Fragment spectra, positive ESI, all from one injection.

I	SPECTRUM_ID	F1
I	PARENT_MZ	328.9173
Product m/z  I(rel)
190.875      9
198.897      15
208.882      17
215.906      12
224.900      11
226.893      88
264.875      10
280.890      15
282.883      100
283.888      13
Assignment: Reads as inorganic or metal-containing ion. tR 1.9 min.

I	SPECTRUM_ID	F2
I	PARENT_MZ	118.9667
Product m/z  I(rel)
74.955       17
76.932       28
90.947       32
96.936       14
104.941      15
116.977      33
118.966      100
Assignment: Reads as inorganic or metal-containing ion. This scan alone may not settle the call. tR 1.9 min.

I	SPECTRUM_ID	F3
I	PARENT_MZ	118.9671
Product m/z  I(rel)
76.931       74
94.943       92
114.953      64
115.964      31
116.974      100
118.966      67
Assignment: Reads as inorganic or metal-containing ion. This scan alone may not settle the call. tR 1.9 min.

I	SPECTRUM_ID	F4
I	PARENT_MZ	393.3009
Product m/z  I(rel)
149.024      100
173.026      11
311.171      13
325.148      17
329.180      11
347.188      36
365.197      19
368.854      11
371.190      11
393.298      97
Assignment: Best ion formula, uncertain: C24H41O4+. tR 2.0 min.

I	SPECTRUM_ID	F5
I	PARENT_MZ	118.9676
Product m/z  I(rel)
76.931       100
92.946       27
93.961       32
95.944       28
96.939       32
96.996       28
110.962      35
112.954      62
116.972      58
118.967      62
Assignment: Reads as inorganic or metal-containing ion. This scan alone may not settle the call. tR 2.0 min.

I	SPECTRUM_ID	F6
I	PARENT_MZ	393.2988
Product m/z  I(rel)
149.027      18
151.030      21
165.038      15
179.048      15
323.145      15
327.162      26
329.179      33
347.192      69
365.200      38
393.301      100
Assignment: Best ion formula, uncertain: C24H41O4+. This scan alone may not settle the call. Some main peaks are unassigned, so the spectrum may be mixed. tR 2.0 min.

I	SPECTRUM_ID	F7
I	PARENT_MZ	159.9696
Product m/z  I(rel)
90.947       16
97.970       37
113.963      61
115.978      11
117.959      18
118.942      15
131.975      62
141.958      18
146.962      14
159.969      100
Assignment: Reads as inorganic or metal-containing ion. tR 2.0 min.

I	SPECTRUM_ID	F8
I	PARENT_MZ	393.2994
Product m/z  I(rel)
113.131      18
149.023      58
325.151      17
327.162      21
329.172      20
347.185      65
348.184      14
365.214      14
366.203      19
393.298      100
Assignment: Best ion formula, uncertain: C24H41O4+. This scan alone may not settle the call. Some main peaks are unassigned, so the spectrum may be mixed. tR 2.0 min.

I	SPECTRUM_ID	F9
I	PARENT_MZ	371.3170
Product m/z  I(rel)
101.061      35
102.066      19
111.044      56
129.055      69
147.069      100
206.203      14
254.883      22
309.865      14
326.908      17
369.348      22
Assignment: Best ion formula, uncertain: C22H43O4+. Some main peaks are unassigned, so the spectrum may be mixed. tR 2.0 min.

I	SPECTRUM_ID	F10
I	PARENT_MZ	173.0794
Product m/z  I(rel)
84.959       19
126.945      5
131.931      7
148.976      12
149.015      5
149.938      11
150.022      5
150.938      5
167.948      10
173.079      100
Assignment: Reads as inorganic or metal-containing ion. This scan alone may not settle the call. tR 2.1 min.

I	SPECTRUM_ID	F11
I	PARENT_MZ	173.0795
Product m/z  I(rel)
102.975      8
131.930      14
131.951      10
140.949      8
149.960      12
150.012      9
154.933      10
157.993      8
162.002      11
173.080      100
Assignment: Reads as inorganic or metal-containing ion. This scan alone may not settle the call. tR 2.1 min.

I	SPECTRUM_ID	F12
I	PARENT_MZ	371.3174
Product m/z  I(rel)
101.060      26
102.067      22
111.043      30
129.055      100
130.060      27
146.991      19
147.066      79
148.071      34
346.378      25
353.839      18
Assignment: Best ion formula, uncertain: C22H43O4+. This scan alone may not settle the call. Some main peaks are unassigned, so the spectrum may be mixed. tR 2.1 min.

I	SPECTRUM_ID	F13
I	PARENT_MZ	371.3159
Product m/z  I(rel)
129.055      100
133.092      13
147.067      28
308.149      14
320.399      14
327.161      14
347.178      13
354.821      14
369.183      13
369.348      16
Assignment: The ion is C22H43O4+. Some main peaks are unassigned, so the spectrum may be mixed. tR 2.1 min.

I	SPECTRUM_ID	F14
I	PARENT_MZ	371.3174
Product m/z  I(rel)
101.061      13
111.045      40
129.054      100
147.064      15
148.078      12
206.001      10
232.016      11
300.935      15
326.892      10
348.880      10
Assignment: Best ion formula, uncertain: C22H43O4+. tR 2.2 min.

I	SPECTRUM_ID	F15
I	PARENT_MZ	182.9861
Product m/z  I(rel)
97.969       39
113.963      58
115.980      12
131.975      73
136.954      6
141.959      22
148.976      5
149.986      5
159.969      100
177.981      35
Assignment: Reads as inorganic or metal-containing ion. tR 2.2 min.

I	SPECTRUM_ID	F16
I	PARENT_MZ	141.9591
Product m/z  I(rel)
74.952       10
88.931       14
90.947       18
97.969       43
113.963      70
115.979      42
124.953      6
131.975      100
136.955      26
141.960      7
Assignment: Reads as inorganic or metal-containing ion. tR 2.2 min.

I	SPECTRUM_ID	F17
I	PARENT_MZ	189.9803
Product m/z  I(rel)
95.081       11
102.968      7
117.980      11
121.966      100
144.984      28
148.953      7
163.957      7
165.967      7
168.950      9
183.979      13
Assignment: Reads as inorganic or metal-containing ion. This scan alone may not settle the call. tR 2.2 min.

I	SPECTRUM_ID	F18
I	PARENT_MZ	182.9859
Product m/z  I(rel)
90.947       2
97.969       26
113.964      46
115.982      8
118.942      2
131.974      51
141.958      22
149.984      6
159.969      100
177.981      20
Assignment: Reads as inorganic or metal-containing ion. tR 2.2 min.

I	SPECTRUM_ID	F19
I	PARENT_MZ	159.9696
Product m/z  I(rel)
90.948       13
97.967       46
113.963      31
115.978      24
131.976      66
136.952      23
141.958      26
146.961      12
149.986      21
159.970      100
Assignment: Best ion formula, uncertain: C4H2NO4S+. tR 2.2 min.

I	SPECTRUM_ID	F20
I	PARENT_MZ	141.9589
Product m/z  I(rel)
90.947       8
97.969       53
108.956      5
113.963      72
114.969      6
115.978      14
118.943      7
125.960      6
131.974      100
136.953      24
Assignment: Reads as inorganic or metal-containing ion. tR 2.2 min.

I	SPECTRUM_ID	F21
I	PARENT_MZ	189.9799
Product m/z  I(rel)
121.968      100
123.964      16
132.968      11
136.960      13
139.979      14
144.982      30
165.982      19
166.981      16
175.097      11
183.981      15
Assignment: Reads as inorganic or metal-containing ion. This scan alone may not settle the call. tR 2.2 min.

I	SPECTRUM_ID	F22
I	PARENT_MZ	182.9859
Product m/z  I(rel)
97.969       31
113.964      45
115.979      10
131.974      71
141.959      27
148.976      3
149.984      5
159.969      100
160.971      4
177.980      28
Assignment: Reads as inorganic or metal-containing ion. tR 2.2 min.

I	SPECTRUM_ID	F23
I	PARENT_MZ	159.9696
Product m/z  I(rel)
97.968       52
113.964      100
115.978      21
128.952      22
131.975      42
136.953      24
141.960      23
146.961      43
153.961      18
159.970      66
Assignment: Reads as inorganic or metal-containing ion. tR 2.2 min.

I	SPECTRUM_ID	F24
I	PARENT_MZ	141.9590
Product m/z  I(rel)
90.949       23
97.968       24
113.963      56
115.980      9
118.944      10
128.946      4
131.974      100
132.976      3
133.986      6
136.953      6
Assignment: Reads as inorganic or metal-containing ion. tR 2.2 min.

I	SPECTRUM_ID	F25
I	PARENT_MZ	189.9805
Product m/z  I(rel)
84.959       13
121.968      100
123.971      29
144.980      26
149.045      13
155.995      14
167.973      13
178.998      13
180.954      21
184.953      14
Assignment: Reads as inorganic or metal-containing ion. This scan alone may not settle the call. tR 2.2 min.

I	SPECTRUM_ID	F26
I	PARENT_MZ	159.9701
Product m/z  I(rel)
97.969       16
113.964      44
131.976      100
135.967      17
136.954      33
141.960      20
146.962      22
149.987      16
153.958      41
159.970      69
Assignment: Reads as inorganic or metal-containing ion. tR 2.2 min.

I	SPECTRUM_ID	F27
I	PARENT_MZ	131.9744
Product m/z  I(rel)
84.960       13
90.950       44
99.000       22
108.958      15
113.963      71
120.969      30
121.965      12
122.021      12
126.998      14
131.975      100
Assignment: Reads as inorganic or metal-containing ion. tR 2.2 min.

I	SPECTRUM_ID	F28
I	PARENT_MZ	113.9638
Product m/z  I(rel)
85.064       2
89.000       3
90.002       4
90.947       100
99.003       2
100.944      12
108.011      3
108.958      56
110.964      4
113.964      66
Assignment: Reads as inorganic or metal-containing ion. tR 2.3 min.

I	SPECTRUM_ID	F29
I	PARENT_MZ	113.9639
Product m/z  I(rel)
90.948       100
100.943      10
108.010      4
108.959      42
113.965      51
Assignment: Reads as inorganic or metal-containing ion. tR 2.3 min.

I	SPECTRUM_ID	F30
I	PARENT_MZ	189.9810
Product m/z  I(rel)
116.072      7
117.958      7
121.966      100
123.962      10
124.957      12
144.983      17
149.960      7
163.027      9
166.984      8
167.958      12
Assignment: Reads as inorganic or metal-containing ion. This scan alone may not settle the call. tR 2.3 min.

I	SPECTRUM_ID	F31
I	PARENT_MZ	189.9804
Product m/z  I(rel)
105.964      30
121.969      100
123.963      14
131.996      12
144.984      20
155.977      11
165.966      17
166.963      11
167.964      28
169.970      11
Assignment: Reads as inorganic or metal-containing ion. This scan alone may not settle the call. tR 2.3 min.

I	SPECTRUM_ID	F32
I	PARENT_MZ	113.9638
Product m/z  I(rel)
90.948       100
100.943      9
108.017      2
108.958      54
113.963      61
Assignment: Reads as inorganic or metal-containing ion. tR 2.3 min.

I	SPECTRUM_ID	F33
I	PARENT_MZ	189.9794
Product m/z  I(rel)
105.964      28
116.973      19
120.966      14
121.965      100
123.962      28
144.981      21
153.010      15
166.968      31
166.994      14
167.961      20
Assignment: Reads as inorganic or metal-containing ion. This scan alone may not settle the call. tR 2.3 min.

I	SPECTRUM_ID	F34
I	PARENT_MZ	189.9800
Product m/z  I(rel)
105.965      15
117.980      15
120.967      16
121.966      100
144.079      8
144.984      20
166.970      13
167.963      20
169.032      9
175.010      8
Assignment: Reads as inorganic or metal-containing ion. This scan alone may not settle the call. tR 2.3 min.

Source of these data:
Mass spectrometer: maXis
Sample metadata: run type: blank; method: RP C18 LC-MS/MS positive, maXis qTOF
Dataset: AMG 500 antibiotics 09222016
